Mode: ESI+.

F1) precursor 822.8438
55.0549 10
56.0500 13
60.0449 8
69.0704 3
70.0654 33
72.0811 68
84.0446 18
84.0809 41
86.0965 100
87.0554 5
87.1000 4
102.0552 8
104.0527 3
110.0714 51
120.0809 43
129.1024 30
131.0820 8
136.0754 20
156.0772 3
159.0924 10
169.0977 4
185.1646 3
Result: Not annotated. Elutes at 4.6 min.

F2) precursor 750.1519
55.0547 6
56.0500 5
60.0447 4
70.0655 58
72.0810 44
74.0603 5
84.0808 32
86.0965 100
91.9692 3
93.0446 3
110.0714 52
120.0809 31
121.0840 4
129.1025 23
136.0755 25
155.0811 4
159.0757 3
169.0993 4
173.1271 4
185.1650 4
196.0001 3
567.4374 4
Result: Not annotated. Elutes at 4.5 min.

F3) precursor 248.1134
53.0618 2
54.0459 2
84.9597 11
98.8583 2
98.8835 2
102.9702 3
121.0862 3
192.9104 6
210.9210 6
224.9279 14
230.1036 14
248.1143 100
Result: Neutral losses: H2O to 230.1036. Elutes at 0.7 min.

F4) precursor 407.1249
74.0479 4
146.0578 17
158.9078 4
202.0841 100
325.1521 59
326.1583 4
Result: Tentative formulas, best first: C17H24N2NaO6S+, score 0.31. Elutes at 3.2 min.

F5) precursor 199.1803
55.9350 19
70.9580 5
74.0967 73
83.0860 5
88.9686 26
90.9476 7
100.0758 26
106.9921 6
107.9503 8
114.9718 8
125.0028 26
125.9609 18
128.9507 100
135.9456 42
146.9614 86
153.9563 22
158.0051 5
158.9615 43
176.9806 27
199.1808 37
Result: Likely formula C11H22N2O ([M+H]+, ion C11H23N2O+). Some main peaks are unassigned, so the spectrum may be mixed. Elutes at 1.8 min.

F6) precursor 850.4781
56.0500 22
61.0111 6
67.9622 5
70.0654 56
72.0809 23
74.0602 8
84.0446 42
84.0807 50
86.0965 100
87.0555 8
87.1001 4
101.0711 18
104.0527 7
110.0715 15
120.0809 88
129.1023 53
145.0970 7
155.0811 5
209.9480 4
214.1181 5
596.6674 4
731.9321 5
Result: Unassigned. Elutes at 4.1 min.

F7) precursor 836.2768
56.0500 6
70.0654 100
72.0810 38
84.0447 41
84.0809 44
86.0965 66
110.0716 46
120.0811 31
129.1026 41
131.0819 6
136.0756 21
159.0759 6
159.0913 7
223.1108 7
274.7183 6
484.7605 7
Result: Unassigned. Elutes at 4.6 min.

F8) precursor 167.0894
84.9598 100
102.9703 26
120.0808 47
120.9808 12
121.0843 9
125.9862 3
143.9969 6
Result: Best ion formula, uncertain: C9H12NO2+. The selected precursor is its M+1 isotope peak. Elutes at 0.7 min.

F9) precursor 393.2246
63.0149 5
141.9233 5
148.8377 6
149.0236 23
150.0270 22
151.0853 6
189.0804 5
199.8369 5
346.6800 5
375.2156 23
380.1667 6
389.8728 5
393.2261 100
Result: Likely formula C20H34O6 ([M+Na]+, ion C20H34NaO6+). Elutes at 4.5 min.
